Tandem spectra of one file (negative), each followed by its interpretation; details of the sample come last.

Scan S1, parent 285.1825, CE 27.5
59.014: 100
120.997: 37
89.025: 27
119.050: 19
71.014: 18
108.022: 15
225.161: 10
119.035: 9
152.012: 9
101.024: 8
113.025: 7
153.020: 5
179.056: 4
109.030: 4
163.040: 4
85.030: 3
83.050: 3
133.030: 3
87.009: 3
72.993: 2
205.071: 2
Neutral losses: C2H4O2 to 225.161. Small ions: 119.035 C4H7O4-, 113.025 C5H5O3-, 101.024 C4H5O3-, 89.025 C3H5O3-, 71.014 C3H3O2-, 59.014 C2H3O2-. Commonly read as 89.025 (lactate), though other structures fit. No formula scored well. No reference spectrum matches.

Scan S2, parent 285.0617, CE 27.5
285.062: 100 = C12H13O8- (precursor)
108.022: 85 = C6H4O2-•
152.012: 61 = C7H4O4-•
153.020: 38 = C7H5O4-
109.030: 11 = C6H5O2-
151.040: 2
163.040: 2
[M-H]- of C12H14O8; a weak lead is O=C(O)c1cc(OC2OCC(O)C(O)C2O)ccc1O or something close to it. Likely class: Organooxygen compounds. Estimated probability 0.53.
Ranked candidates for C12H14O8 [M-H]-: O=C(O)c1cc(OC2OCC(O)C(O)C2O)ccc1O: 0.41; 2,3-dihydroxybenzoic acid, O=C(O)c1cccc(OC2OCC(O)C(O)C2O)c1O: 0.04; other: 0.55

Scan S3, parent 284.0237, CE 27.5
284.024: 100 = C11H10NO6S- (precursor)
204.067: 78 = C11H10NO3- loss of SO3
142.066: 47 = C10H8N-
158.061: 38 = C10H8NO-
222.023: 19 = C10H8NO3S- loss of CH2O3
116.051: 15 = C8H6N-
186.056: 15 = C11H8NO2- loss of H2O4S
210.023: 12 = C9H8NO3S- loss of C2H2O3
79.957: 9
72.993: 8 = C2HO3-
130.066: 6 = C9H8N-
128.051: 6 = C9H6N-
96.960: 5 = HO4S-
205.070: 4
238.018: 3
143.069: 2
[M-H]- of C11H11NO6S, probably 2-hydroxy-3-(1-sulfoindol-3-yl)propanoic acid, O=C(O)C(O)Cc1cn(S(=O)(=O)O)c2ccccc12. Likely class: Indoles and derivatives. Estimated probability 0.74.
Ranked candidates for C11H11NO6S [M-H]-: 2-hydroxy-3-(1-sulfoindol-3-yl)propanoic acid, O=C(O)C(O)Cc1cn(S(=O)(=O)O)c2ccccc12: 0.74; other: 0.26

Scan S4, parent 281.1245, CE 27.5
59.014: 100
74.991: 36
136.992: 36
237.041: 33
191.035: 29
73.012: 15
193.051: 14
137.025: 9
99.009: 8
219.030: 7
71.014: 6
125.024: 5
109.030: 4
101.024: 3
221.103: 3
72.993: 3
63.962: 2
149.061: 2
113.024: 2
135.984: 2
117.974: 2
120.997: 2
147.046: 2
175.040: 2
Ion formula probably C11H21O8-. Some main peaks are unassigned, so the spectrum may be mixed.

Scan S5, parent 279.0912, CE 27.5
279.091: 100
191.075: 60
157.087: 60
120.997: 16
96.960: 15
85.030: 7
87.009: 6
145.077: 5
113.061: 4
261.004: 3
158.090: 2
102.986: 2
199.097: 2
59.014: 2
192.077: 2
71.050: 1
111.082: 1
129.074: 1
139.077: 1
Ranked ion formulas (unconfirmed): C11H19O6S- 0.72. Top candidate: [M-H]- of C11H20O6S. Under C11H19O6S-: peaks explained: 191.075 C8H15O3S-, 157.087 C8H13O3-, 120.997 C3H5O3S-, 113.061 C6H9O2-, 96.960 HO4S-, 87.009 C3H3O3-, 85.030 C4H5O2-. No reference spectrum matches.

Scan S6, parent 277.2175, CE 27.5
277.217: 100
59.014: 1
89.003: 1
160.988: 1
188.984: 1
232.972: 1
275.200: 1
C18H29O2-; most likely C18H30O2 as [M-H]-. No structure assigned.

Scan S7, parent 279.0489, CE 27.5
96.970: 100 = H2O4P-
78.959: 43 = O3P-
Ion formula probably C6H16O10P-. Estimated probability 0.84.

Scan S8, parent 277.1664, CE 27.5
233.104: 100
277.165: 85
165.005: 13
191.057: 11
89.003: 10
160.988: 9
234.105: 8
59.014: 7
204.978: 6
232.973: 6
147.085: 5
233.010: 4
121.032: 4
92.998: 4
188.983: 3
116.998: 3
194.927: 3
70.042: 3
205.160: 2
Small ions: 59.014 C2H3O2-. Ranked ion formulas (unconfirmed): C13H25O6- 0.34. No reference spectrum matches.

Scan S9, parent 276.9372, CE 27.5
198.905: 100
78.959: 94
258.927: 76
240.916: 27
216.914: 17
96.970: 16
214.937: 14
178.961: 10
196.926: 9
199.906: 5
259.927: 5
Reads as inorganic or metal-containing ion. Estimated probability 0.80.

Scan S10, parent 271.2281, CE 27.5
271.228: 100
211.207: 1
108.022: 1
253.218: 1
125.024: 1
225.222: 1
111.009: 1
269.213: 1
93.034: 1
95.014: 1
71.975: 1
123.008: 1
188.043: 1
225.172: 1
Composition C16H31O3-; not identified further.

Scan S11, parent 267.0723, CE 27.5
179.072: 100
138.032: 63 = C7H6O3-•
267.073: 45 = C9H15O9- (precursor)
113.025: 25 = C5H5O3-
71.014: 24 = C3H3O2-
59.014: 23 = C2H3O2-
85.030: 19 = C4H5O2-
223.061: 19
89.025: 10 = C3H5O3-
87.009: 10 = C3H3O3-
75.009: 9 = C2H3O3-
120.997: 8
205.051: 7
179.039: 7
101.025: 7 = C4H5O3-
99.009: 6 = C4H3O3-
151.077: 6
164.048: 6
150.032: 6
249.040: 4
124.017: 4
125.025: 4
180.075: 4
137.025: 4
149.025: 3
74.991: 3
95.014: 3
73.030: 3
135.046: 3
57.034: 3
161.046: 3
109.030: 2
151.040: 2
136.991: 2
223.025: 2
72.993: 2
Ion formula probably C9H15O9-. Estimated probability 0.57.
Ranked candidates for C9H16O9 [M-H]-: 2-(beta-mannosyl)-glyceric acid, O=C(O)C(CO)OC1OC(CO)C(O)C(O)C1O: 0.21; other: 0.79

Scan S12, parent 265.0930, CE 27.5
177.056: 100
59.014: 82 = C2H3O2-
89.025: 58 = C3H5O3-
221.046: 58
71.014: 49 = C3H3O2-
85.030: 46 = C4H5O2-
149.061: 42 = C9H9O2-
101.025: 26 = C4H5O3-
119.035: 24 = C4H7O4-
113.025: 19 = C5H5O3-
162.033: 16 = C9H6O3-•
159.045: 13
131.051: 8 = C9H7O-
177.022: 8
179.056: 7 = C6H11O6- loss of C4H6O2
193.051: 7 = C10H9O4- loss of H8O4
133.066: 6 = C9H9O-
72.993: 6 = C2HO3-
221.010: 5
95.014: 5 = C5H3O2-
175.040: 5 = C10H7O3- loss of H10O5
134.037: 4
137.024: 4 = C7H5O3-
79.055: 4 = C6H7-
87.009: 4 = C3H3O3-
121.066: 4
178.061: 4
151.040: 4
143.035: 4
206.022: 4
80.965: 3
121.030: 3
193.014: 3
125.025: 3
203.035: 3
136.017: 3
C10H17O8-; most likely C10H18O8 as [M-H]-. No structure assigned. Estimated probability 0.99.

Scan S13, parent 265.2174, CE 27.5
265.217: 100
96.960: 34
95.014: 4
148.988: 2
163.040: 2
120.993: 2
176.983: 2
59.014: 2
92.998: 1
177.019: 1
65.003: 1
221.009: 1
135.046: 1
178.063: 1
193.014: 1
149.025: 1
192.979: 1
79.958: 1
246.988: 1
Ion formula probably C17H29O2-.

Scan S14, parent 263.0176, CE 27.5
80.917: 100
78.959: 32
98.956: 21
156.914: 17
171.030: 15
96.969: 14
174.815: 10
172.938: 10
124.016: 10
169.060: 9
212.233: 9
Reads as inorganic or metal-containing ion. Estimated probability 0.65.

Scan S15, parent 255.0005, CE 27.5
120.997: 100 = C3H5O3S-
255.000: 21 = C7H11O6S2- (precursor)
Ion formula probably C7H11O6S2-. Estimated probability 0.62.

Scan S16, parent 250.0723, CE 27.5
132.030: 100 = C4H6NO4-
88.040: 80 = C3H6NO2-
250.072: 18 = C12H12NO5- (precursor)
115.004: 15 = C4H3O4-
71.014: 7 = C3H3O2-
114.020: 5 = C4H4NO3-
135.045: 5 = C8H7O2-
206.083: 3
[M-H]- of C12H13NO5, probably Phenylacetylaspartic acid, O=C(O)CC(NC(=O)Cc1ccccc1)C(=O)O. Likely class: Carboxylic acids and derivatives. Estimated probability 0.85.
Ranked candidates for C12H13NO5 [M-H]-: Phenylacetylaspartic acid, O=C(O)CC(NC(=O)Cc1ccccc1)C(=O)O: 0.85; other: 0.15

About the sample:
Species named by the depositors: Punica granatum
Mass spectrometer: Q Exactive
Title: Reference metabolome of Punica granatum, several tissues, redundant spectra removed
